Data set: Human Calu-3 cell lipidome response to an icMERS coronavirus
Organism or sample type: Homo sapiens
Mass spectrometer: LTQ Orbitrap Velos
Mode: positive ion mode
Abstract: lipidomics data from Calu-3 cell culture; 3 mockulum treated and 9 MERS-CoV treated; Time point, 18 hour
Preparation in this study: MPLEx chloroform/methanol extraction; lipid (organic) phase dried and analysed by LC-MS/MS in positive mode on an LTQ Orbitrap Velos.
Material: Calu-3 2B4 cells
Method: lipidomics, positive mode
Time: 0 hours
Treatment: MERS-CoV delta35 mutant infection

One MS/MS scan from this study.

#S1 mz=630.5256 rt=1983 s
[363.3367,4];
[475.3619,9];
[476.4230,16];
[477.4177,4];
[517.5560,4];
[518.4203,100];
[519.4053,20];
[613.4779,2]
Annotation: Reads as inorganic or metal-containing ion. A better scan would help confirm this. Confidence 0.78.
